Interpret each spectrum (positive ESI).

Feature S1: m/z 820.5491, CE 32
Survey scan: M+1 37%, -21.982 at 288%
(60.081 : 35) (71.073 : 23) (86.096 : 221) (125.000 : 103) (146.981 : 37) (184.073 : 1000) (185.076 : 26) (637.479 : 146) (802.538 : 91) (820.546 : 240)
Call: Probably PC 38:7;O, C46H78NO9P, as [M+H]+. A better scan would help confirm this. Estimated probability 0.83. Elutes at 421 s.
Assigned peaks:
  86.096 C5H12N+
  125.000 C2H6O4P+
  184.073 C5H15NO4P+
  802.538 C46H77NO8P+
  820.546 C46H79NO9P+ precursor

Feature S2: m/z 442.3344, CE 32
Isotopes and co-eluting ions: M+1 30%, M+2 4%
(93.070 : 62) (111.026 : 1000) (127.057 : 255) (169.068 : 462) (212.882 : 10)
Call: Tentative formulas, best first: C25H48NO3S+ (score 0.73, explains 96%). If right, neutral C25H47NO3S, [M+H]+. If C25H48NO3S+: assigned ions: 169.068 C9H13OS+, 127.057 C7H11S+, 111.026 C6H7S+, 93.070 C7H9+. Elutes at 449 s.

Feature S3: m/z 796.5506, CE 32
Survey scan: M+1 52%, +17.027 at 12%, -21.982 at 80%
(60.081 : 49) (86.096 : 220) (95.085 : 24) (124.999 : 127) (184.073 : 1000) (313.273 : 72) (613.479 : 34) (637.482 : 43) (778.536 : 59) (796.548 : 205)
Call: Best ion formula, uncertain: C42H80NNaO9P+. This ion alone may not settle the call. Estimated probability 0.90. Elutes at 458 s.
Assigned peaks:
  60.081 C3H10N+
  86.096 C5H12N+
  313.273 C19H37O3+
  778.536 C42H78NNaO8P+
  796.548 C42H80NNaO9P+ precursor

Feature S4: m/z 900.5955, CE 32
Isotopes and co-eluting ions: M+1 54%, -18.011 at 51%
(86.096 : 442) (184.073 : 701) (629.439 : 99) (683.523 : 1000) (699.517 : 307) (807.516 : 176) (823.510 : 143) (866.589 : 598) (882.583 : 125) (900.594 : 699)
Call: Precursor loses H2O to 882.583. Fragments with one fitting formula: 86.096 C5H12N+. Elutes at 440 s.

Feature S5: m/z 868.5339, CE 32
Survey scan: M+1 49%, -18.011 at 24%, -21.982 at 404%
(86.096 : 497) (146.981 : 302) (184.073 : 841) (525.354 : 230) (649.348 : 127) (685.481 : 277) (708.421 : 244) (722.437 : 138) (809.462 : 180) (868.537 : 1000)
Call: Precursor loses C3H9N to 809.462. Fragments with one fitting formula: 86.096 C5H12N+. Elutes at 420 s.

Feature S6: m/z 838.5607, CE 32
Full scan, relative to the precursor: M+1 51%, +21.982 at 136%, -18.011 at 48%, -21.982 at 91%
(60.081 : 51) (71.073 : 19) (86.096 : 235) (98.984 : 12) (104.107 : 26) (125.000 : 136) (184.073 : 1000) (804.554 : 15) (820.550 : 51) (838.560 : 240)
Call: Fragments with one fitting formula: 86.096 C5H12N+, 60.081 C3H10N+. Elutes at 450 s.

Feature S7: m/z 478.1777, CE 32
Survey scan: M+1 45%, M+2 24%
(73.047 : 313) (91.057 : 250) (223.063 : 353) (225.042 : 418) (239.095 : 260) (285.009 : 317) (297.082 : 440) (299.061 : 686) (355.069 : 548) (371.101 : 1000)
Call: Unknown. Elutes at 433 s.

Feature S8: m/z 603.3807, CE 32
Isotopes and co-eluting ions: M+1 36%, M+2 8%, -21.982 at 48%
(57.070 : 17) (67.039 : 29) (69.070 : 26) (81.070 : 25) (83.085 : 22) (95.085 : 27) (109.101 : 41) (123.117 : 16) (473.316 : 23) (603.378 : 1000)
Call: Fragments with one fitting formula: 109.101 C8H13+, 95.085 C7H11+, 83.085 C6H11+, 81.070 C6H9+, 69.070 C5H9+, 57.070 C4H9+. Elutes at 416 s.

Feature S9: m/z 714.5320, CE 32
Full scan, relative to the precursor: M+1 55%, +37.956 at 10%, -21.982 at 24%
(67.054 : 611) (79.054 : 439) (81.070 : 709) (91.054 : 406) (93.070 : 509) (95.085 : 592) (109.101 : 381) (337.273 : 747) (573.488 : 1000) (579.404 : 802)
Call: Fragments with one fitting formula: 109.101 C8H13+, 95.085 C7H11+, 93.070 C7H9+, 91.054 C7H7+, 81.070 C6H9+, 79.054 C6H7+, 67.054 C5H7+. Elutes at 447 s.

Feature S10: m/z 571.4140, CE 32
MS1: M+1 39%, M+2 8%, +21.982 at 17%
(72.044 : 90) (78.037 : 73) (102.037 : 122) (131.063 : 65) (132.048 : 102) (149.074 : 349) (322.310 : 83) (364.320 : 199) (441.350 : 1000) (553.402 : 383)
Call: C31H59N2O5S+; most likely C31H58N2O5S as [M+H]+. No structure assigned. Estimated probability 0.79. Elutes at 443 s.
Assigned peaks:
  72.044 C3H6NO+
  78.037 C2H8NS+
  102.037 C4H8NS+
  131.063 C5H11N2S+
  132.048 C5H10NOS+
  149.074 C5H13N2OS+
  322.310 C21H40NO+
  364.320 C23H42NO2+
  553.402 C31H57N2O4S+
Ranked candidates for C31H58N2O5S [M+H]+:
  CCCCCCCCC=CCCCCCCCCCC(=O)SCCNC(=O)CCNC(=O)C(O)C(C)(C)CO (in silico): 16%
  something else: 84%

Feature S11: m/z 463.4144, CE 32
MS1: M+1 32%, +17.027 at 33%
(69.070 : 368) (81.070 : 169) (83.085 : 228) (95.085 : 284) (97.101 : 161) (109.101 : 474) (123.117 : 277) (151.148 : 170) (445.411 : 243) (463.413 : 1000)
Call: Best ion formula, uncertain: C30H55O3+. Estimated probability 0.88. Elutes at 414 s.
Assigned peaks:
  69.070 C5H9+
  81.070 C6H9+
  83.085 C6H11+
  95.085 C7H11+
  97.101 C7H13+
  109.101 C8H13+
  151.148 C11H19+
  463.413 C30H55O3+ precursor

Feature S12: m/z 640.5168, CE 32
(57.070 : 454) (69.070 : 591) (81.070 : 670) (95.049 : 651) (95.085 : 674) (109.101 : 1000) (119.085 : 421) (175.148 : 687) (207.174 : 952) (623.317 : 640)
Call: Tentative formulas, best first: C37H70NO7+ (score 0.37, explains 94%). Fragments with one fitting formula: 119.085 C9H11+, 109.101 C8H13+, 95.085 C7H11+, 81.070 C6H9+, 69.070 C5H9+, 57.070 C4H9+. The spectrum may be mixed. Elutes at 426 s.

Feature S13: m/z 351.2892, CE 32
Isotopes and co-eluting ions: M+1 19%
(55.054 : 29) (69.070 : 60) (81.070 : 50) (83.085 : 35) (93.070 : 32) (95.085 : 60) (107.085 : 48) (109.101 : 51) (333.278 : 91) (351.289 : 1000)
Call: Tentatively 3,4-Dimethyl-5-pentyl-2-furanundecanoic acid, CCCCCc1oc(CCCCCCCCCCC(=O)O)c(C)c1C or a related isomer (C22H38O3, [M+H]+). Estimated probability 0.67. Elutes at 426 s.
Assigned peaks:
  55.054 C4H7+
  69.070 C5H9+
  81.070 C6H9+
  83.085 C6H11+
  93.070 C7H9+
  95.085 C7H11+
  107.085 C8H11+
  109.101 C8H13+
  333.278 C22H37O2+
  351.289 C22H39O3+ precursor
Ranked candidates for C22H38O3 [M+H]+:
  3,4-Dimethyl-5-pentyl-2-furanundecanoic acid, CCCCCc1oc(CCCCCCCCCCC(=O)O)c(C)c1C: 67%
  11-(5-hexyl-4-methylfuran-2-yl)undecanoic acid, CCCCCCc1oc(CCCCCCCCCCC(=O)O)cc1C: 4%
  something else: 29%

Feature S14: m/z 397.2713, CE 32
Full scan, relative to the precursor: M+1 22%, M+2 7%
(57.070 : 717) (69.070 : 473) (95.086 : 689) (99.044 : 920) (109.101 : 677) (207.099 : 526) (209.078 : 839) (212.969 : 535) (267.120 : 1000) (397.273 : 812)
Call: Ion formula C21H42KO4+; adduct and structure open. Likely class: Glycerolipids. This ion alone may not settle the call. Estimated probability 0.97. Elutes at 433 s.
Assigned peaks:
  57.070 C4H9+
  69.070 C5H9+
  95.086 C7H11+
  99.044 C5H7O2+
  109.101 C8H13+
  397.273 C21H42KO4+ precursor

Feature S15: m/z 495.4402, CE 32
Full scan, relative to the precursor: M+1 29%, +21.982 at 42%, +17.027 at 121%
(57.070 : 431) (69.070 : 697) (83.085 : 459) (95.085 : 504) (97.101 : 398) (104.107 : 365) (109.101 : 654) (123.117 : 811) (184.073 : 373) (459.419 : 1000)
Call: Precursor loses 2 H2O to 459.419. Fragments with one fitting formula: 109.101 C8H13+, 104.107 C5H14NO+, 97.101 C7H13+, 95.085 C7H11+, 83.085 C6H11+, 69.070 C5H9+, 57.070 C4H9+. Elutes at 422 s.

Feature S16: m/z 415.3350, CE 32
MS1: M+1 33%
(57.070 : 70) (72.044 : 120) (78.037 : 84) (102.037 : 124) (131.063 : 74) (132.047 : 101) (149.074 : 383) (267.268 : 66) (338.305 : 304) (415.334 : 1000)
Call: Best ion formula, uncertain: C23H47N2O2S+. Estimated probability 0.68. Elutes at 445 s.
Assigned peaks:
  57.070 C4H9+
  72.044 C3H6NO+
  78.037 C2H8NS+
  102.037 C4H8NS+
  131.063 C5H11N2S+
  132.047 C5H10NOS+
  149.074 C5H13N2OS+
  267.268 C18H35O+
  338.305 C21H40NO2+
  415.334 C23H47N2O2S+ precursor
Ranked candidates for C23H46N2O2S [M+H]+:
  CCCCCCCCCCCCCCCCCC(=O)NCCC(=O)NCCS (in silico): 13%
  something else: 87%

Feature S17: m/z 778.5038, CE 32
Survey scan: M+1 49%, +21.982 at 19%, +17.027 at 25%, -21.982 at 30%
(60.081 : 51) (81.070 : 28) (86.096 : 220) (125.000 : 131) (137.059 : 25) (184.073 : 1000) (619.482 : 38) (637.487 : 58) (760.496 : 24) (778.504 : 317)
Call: Fragments with one fitting formula: 86.096 C5H12N+, 60.081 C3H10N+. Elutes at 416 s.

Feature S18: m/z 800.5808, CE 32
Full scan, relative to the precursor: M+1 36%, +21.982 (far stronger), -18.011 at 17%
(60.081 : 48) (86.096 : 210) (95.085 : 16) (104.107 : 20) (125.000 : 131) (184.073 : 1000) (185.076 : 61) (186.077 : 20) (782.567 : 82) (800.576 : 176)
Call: Best ion formula, uncertain: C44H83NO9P+. Estimated probability 0.88. Elutes at 439 s.
Assigned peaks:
  60.081 C3H10N+
  86.096 C5H12N+
  125.000 C2H6O4P+
  184.073 C5H15NO4P+
  782.567 C44H81NO8P+
  800.576 C44H83NO9P+ precursor

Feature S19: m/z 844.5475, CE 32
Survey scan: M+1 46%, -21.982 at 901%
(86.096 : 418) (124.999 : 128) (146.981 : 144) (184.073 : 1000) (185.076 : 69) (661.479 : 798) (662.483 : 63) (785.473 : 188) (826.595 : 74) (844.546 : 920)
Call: Best ion formula, uncertain: C46H80NNaO9P+. Estimated probability 0.64. Elutes at 438 s.
Assigned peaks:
  86.096 C5H12N+
  146.981 C2H5NaO4P+
  785.473 C43H71NaO9P+
  844.546 C46H80NNaO9P+ precursor

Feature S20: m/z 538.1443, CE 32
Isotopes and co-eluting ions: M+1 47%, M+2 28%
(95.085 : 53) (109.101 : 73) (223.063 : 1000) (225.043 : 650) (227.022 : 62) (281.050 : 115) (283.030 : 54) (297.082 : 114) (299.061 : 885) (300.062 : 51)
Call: Fragments with one fitting formula: 109.101 C8H13+, 95.085 C7H11+. Elutes at 433 s.

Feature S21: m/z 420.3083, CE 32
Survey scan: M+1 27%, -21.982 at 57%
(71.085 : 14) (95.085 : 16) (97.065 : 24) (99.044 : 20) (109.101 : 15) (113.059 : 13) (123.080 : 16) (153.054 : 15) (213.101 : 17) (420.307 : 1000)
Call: C23H43NNaO4+; most likely C23H43NO4 as [M+Na]+. No structure assigned. This ion alone may not settle the call. Estimated probability 0.79. Elutes at 435 s.
Assigned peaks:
  71.085 C5H11+
  95.085 C7H11+
  97.065 C6H9O+
  99.044 C5H7O2+
  109.101 C8H13+
  113.059 C6H9O2+
  153.054 C8H9O3+
  420.307 C23H43NNaO4+ precursor

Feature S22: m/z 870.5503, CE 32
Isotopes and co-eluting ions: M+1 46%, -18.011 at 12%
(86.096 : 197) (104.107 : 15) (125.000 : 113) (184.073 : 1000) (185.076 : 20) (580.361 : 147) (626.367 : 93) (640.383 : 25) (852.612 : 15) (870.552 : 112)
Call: Best ion formula, uncertain: C46H81NO12P+. Estimated probability 0.76. Elutes at 456 s.
Assigned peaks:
  86.096 C5H12N+
  125.000 C2H6O4P+
  184.073 C5H15NO4P+
  580.361 C28H55NO9P+
  626.367 C29H57NO11P+
  870.552 C46H81NO12P+ precursor
Ranked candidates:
  CCCCCC(O)C=CC1C(=O)CC(O)C1CCCCCCC(=O)OC(COC(=O)CCCCCCCCc1oc(CCC)c(C)c1C)COP(=O)(O)OCC[N+](C)(C)C as [M+H]+: 15%
  CCCCCC(O)C=CC1C(=O)CC(O)C1CCCCCCC(=O)OCC(COP(=O)(O)OCC[N+](C)(C)C)OC(=O)CCCCCCCCc1oc(CCC)c(C)c1C as [M+H]+: 8%
  CCC=CCC(C=CC1C2CC(OO2)C1CC=CCCCC(=O)OC(COC(=O)CCCCCCCC=CCCCCCCCC)COP(=O)([O-])OCC[N+](C)(C)C)OO as [M+H]+: 3%
  something else: 74%

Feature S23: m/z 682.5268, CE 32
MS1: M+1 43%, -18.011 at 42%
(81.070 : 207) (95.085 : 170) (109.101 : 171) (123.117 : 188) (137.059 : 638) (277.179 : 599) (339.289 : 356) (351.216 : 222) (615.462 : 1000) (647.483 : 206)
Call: Best ion formula, uncertain: C39H72NO8+. This ion alone may not settle the call. Estimated probability 0.69. Elutes at 449 s.
Assigned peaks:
  81.070 C6H9+
  95.085 C7H11+
  109.101 C8H13+
  137.059 C8H9O2+
  277.179 C17H25O3+
  339.289 C21H39O3+
  351.216 C20H31O5+
  615.462 C38H63O6+
  647.483 C39H67O7+

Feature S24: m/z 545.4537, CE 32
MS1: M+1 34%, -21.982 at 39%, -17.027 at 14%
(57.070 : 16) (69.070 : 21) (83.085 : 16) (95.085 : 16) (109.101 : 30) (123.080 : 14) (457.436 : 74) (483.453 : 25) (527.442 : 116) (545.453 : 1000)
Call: Best ion formula, uncertain: C33H62NaO4+. This ion alone may not settle the call. Estimated probability 0.82. Elutes at 433 s.
Assigned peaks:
  57.070 C4H9+
  69.070 C5H9+
  83.085 C6H11+
  95.085 C7H11+
  109.101 C8H13+
  457.436 C30H58NaO+
  483.453 C32H60NaO+
  527.442 C33H60NaO3+
  545.453 C33H62NaO4+ precursor

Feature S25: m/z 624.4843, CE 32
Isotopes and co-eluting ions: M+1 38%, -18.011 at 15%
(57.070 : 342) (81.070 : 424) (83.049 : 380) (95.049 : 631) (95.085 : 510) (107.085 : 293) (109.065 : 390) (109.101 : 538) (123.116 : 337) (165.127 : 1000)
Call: Best ion formula, uncertain: C36H66NO7+. This ion alone may not settle the call. Estimated probability 0.75. Elutes at 459 s.
Assigned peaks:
  57.070 C4H9+
  81.070 C6H9+
  83.049 C5H7O+
  95.049 C6H7O+
  95.085 C7H11+
  107.085 C8H11+
  109.065 C7H9O+
  109.101 C8H13+
  165.127 C11H17O+

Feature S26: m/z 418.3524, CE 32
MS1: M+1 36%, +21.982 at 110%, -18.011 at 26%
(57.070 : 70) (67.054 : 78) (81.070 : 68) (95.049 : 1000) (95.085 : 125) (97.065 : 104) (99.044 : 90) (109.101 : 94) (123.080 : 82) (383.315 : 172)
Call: Best ion formula, uncertain: C23H48NO5+. Estimated probability 0.70. Elutes at 425 s.
Assigned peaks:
  57.070 C4H9+
  67.054 C5H7+
  81.070 C6H9+
  95.049 C6H7O+
  95.085 C7H11+
  97.065 C6H9O+
  99.044 C5H7O2+
  109.101 C8H13+
  383.315 C23H43O4+

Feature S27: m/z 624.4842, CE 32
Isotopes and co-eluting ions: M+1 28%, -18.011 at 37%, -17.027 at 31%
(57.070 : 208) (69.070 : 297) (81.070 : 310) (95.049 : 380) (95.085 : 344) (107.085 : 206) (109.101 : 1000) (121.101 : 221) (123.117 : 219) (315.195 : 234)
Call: C36H66NO7+; most likely C36H62O7 as [M+NH4]+. No structure assigned. Estimated probability 0.90. Elutes at 422 s.
Assigned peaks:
  57.070 C4H9+
  69.070 C5H9+
  81.070 C6H9+
  95.049 C6H7O+
  95.085 C7H11+
  107.085 C8H11+
  109.101 C8H13+
  315.195 C20H27O3+

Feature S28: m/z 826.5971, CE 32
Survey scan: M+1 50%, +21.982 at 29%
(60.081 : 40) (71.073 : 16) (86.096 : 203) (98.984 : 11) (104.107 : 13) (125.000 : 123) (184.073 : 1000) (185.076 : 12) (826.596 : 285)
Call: C46H85NO9P+; most likely C46H84NO9P as [M+H]+. No structure assigned. Estimated probability 0.87. Elutes at 440 s.
Assigned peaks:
  60.081 C3H10N+
  86.096 C5H12N+
  125.000 C2H6O4P+
  184.073 C5H15NO4P+
  826.596 C46H85NO9P+ precursor

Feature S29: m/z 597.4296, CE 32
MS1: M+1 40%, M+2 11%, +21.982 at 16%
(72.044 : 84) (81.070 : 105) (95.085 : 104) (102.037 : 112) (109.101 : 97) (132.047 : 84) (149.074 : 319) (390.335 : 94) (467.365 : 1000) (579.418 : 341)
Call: Tentative formulas, best first: C33H61N2O5S+ (score 0.35, explains 100%). Precursor loses H2O to 579.418. Fragments with one fitting formula: 109.101 C8H13+, 95.085 C7H11+, 81.070 C6H9+, 72.044 C3H6NO+. Elutes at 448 s.

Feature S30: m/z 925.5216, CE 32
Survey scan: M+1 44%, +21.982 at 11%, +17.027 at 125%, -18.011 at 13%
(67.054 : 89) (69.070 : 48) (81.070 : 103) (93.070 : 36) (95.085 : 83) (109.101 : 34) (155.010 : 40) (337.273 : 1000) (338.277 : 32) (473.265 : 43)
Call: Tentatively CCCCCC=CCC=CCCCCCCCC(=O)OCC(O)COP(=O)(O)OCC(O)COP(=O)(O)OCC(O)COC(=O)CCCCCCCC=CCC=CCCCCC or a related isomer (C45H82O15P2, [M+H]+). Estimated probability 0.69. Elutes at 439 s.
Assigned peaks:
  67.054 C5H7+
  69.070 C5H9+
  81.070 C6H9+
  95.085 C7H11+
  337.273 C21H37O3+
Ranked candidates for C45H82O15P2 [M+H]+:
  CCCCCC=CCC=CCCCCCCCC(=O)OCC(O)COP(=O)(O)OCC(O)COP(=O)(O)OCC(O)COC(=O)CCCCCCCC=CCC=CCCCCC: 69%
  something else: 31%

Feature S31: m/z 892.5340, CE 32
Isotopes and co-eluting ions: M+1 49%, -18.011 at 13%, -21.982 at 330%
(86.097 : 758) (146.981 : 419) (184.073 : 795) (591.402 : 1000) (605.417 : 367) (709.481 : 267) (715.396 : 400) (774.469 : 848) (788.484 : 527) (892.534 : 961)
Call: Best ion formula, uncertain: C46H80NNaO12P+. This ion alone may not settle the call. Estimated probability 0.71. Elutes at 414 s.
Assigned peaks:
  146.981 C2H5NaO4P+
  715.396 C38H61NaO9P+
  892.534 C46H80NNaO12P+ precursor

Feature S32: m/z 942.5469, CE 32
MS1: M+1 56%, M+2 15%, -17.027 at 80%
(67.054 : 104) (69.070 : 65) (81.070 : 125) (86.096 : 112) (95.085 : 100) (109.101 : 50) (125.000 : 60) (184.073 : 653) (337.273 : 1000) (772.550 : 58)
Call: Fragments with one fitting formula: 109.101 C8H13+, 95.085 C7H11+, 86.096 C5H12N+, 81.070 C6H9+, 69.070 C5H9+, 67.054 C5H7+. Elutes at 439 s.

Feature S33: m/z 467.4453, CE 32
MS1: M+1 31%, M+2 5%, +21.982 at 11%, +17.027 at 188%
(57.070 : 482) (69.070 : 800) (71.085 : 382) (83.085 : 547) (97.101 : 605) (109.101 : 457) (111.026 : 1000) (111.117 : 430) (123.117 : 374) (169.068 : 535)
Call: Fragments with one fitting formula: 111.117 C8H15+, 109.101 C8H13+, 97.101 C7H13+, 83.085 C6H11+, 71.085 C5H11+, 69.070 C5H9+, 57.070 C4H9+. Elutes at 452 s.

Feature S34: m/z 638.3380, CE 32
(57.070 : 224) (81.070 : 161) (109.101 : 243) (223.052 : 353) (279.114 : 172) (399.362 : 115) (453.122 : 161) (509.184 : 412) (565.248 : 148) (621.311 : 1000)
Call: Tentative formulas, best first: C30H56NO9S2+ (score 0.10, explains 100%). Precursor loses NH3 to 621.311. Fragments with one fitting formula: 109.101 C8H13+, 81.070 C6H9+, 57.070 C4H9+. The spectrum may be mixed. Elutes at 425 s.

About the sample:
Sample origin: Mus musculus
Mass spectrometer: Thermo Q Exactive HF hybrid Orbitrap
This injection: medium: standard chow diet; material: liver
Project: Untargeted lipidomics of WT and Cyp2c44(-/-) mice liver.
